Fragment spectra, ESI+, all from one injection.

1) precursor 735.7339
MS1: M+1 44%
102.1280, 999 <C6H16N+>
262.2525, 837 <C18H32N+>
616.6031, 260
184.0729, 149
82.0657, 130 <C5H8N+>
60.0816, 92 <C3H10N+>
85.1017, 77 <C6H13+>
81.0703, 58 <C6H9+>
280.2634, 57 <C18H34NO+>
598.5907, 53
250.2523, 53 <C17H32N+>
86.0968, 45 <C5H12N+>
57.0707, 36
56.0502, 36
A weak lead: Cer 47:2;O2, C47H91NO3, [M+NH4]+. (p = 0.64). tR 838 s. Energy setting: 40.

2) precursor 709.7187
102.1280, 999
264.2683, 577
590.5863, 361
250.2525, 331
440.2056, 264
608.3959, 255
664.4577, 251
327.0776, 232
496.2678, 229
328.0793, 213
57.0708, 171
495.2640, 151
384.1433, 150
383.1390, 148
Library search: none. Formula candidates: C45H93N2O3+ (49% of fragment height). Low-mass fragments fit 102.1280 C6H16N+, 57.0708 C4H9+. The spectrum may be mixed. tR 834 s. Energy setting: 40.

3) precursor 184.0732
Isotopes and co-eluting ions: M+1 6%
184.0731, 999 <precursor>
86.0969, 719 <C5H12N+ loss of H3PO4>
124.9999, 551 <C2H6O4P+ loss of C3H9N>
96.0812, 274
139.1227, 222
72.0813, 181 <C4H10N+>
98.0968, 172
98.9844, 154 <H4O4P+ loss of C5H11N>
60.0816, 151 <C3H10N+>
113.1073, 141
55.0551, 56 <C4H7+>
63.9590, 52
173.1194, 50
Composition C5H15NO4P+; not identified further. (p = 1.00). tR 831 s. Energy setting: 40.
Ranked candidates for C5H14NO4P [M]+: Phosphocholine, C[N+](C)(C)CCOP(=O)([O-])O 46%; not listed 54%

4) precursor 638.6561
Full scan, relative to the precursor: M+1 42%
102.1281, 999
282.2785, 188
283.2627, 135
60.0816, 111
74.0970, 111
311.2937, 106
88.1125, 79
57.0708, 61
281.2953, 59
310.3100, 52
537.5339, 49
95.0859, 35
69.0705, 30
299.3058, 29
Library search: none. Formula candidates: C45H84N+ (61% of fragment height). Low-mass fragments fit 102.1281 C6H16N+, 88.1125 C5H14N+, 74.0970 C4H12N+, 60.0816 C3H10N+, 57.0708 C4H9+. tR 823 s. Energy setting: 40.

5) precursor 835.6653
184.0730, 999
86.0969, 419 <C5H12N+>
124.9998, 251
185.0765, 134
776.5896, 119
835.6687, 81 <precursor>
60.0816, 61 <C3H10N+>
652.6019, 55
71.0736, 54
146.9814, 52
98.9846, 48
87.1001, 32
Tentative composition C47H93N2NaO6P+. (p = 0.69) The spectrum may be mixed. tR 822 s. Energy setting: 40.

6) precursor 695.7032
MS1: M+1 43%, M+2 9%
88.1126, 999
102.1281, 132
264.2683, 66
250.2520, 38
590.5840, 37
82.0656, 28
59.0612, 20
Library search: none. Formula candidates: C44H91N2O3+ (79% of fragment height). The first would be C44H90N2O3 as [M+H]+. If C44H91N2O3+: assigned ions: 264.2683 C18H34N+, 102.1281 C6H16N+, 88.1126 C5H14N+. tR 834 s. Energy setting: 40.

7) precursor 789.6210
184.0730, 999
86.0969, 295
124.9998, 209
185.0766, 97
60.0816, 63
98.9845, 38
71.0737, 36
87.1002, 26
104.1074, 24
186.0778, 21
Probably PC 36:1, C44H86NO8P, as [M+H]+. What was isolated is the M+1 isotope of that ion. (p = 0.87) The spectrum may be mixed. tR 828 s. Energy setting: 40.

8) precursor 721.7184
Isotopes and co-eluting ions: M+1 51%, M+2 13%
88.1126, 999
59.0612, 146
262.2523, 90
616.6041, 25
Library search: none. Formula candidates: C46H93N2O3+ (92% of fragment height). Low-mass fragments fit 88.1126 C5H14N+, 59.0612 C2H7N2+. tR 838 s. Energy setting: 40.

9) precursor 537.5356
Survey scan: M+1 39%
282.2784, 999 <C18H36NO+>
281.2944, 274 <C18H37N2+>
299.3050, 246 <C18H39N2O+>
537.5342, 124 <precursor>
57.0707, 40
Tentatively N-[2-(hexadecanoylamino)ethyl]hexadecanamide, CCCCCCCCCCCCCCCC(=O)NCCNC(=O)CCCCCCCCCCCCCCC or a related isomer (C34H68N2O2, [M+H]+). (p = 0.51). tR 823 s. Energy setting: 40.
Ranked candidates for C34H68N2O2 [M+H]+: N-[2-(hexadecanoylamino)ethyl]hexadecanamide, CCCCCCCCCCCCCCCC(=O)NCCNC(=O)CCCCCCCCCCCCCCC 42%; 2-hexyl-N-[2-(2-hexyldecanoylamino)ethyl]decanamide, CCCCCCCCC(CCCCCC)C(=O)NCCNC(=O)C(CCCCCC)CCCCCCCC 4%; not listed 54%

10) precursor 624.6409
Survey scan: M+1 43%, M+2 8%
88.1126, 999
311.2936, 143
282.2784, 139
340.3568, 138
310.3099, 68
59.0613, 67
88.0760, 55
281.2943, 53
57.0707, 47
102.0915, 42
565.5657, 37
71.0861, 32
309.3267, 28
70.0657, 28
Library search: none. No formula scored well. Low-mass fragments fit 88.1126 C5H14N+, 88.0760 C4H10NO+, 59.0613 C2H7N2+. tR 834 s. Energy setting: 40.

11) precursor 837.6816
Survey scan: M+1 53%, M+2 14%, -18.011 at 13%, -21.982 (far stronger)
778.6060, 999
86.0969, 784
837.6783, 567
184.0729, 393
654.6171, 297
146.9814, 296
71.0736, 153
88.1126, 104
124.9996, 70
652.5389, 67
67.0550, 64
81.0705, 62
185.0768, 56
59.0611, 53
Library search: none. No formula scored well. Low-mass fragments fit 88.1126 C5H14N+, 86.0969 C5H12N+, 81.0705 C6H9+, 67.0550 C5H7+, 59.0611 C2H7N2+. tR 839 s. Energy setting: 40.

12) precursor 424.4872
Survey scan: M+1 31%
424.4862, 999 <precursor>
88.1127, 80 <C5H14N+>
57.0706, 71 <C4H9+>
228.2681, 55 <C15H34N+>
239.1490, 35
71.0862, 35 <C5H11+>
89.0600, 30
102.1286, 21 <C6H16N+>
133.0857, 20
60.0814, 17 <C3H10N+>
271.6973, 16
Composition C29H62N+; not identified further. Likely class: Organonitrogen compounds. A better scan would help confirm this. (p = 0.97). tR 839 s. Energy setting: 40.
Ranked candidates: N-methyl-N-tetradecyltetradecan-1-amine, CCCCCCCCCCCCCCN(C)CCCCCCCCCCCCCC as [M+H]+ 9%; butyl-didodecyl-methylazanium, CCCCCCCCCCCC[N+](C)(CCCC)CCCCCCCCCCCC as [M]+ 6%; CCCCCCCCCCCCCC[N+](C)(CCCC)CCCCCCCCCC as [M]+ (in silico) 4%; dimethyl-tetradecyl-tridecylazanium, CCCCCCCCCCCCCC[N+](C)(C)CCCCCCCCCCCCC as [M]+ 4%; not listed 77%

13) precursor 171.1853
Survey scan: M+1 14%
100.1124, 999 <C6H14N+ loss of C4H9N>
72.0451, 97
89.0714, 83
72.0815, 70 <C4H10N+ loss of C6H13N>
55.0551, 55 <C4H7+>
128.1432, 43 <C8H18N+ loss of C2H5N>
171.1848, 34 <precursor>
83.0861, 22
C10H23N2+; most likely C10H22N2 as [M+H]+. No structure assigned. (p = 0.89). tR 827 s. Energy setting: 40.

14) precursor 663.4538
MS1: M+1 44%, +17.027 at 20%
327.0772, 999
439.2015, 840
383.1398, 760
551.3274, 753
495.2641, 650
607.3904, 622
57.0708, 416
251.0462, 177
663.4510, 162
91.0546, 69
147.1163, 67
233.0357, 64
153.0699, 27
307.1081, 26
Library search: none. No formula scored well. Low-mass fragments fit 91.0546 C7H7+, 57.0708 C4H9+. tR 828 s. Energy setting: 40.

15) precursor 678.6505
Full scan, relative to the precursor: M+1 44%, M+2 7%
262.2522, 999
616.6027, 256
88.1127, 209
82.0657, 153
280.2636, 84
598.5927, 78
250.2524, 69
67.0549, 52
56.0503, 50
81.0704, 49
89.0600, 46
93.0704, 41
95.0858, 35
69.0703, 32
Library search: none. Formula candidates: C47H84NO+ (81% of fragment height). Low-mass fragments fit 88.1127 C5H14N+, 82.0657 C5H8N+, 67.0549 C5H7+, 56.0503 C3H6N+. tR 839 s. Energy setting: 40.

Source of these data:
Source: Mus musculus
Mass spectrometer: Thermo Q Exactive Plus Orbitrap
Treatment: sham surgery (control)
Genotype: Fgf21 floxed control (wild type)
Material: heart
Method: positive ion mode, reversed phase C18
Time: 2 weeks post-surgery
Sample: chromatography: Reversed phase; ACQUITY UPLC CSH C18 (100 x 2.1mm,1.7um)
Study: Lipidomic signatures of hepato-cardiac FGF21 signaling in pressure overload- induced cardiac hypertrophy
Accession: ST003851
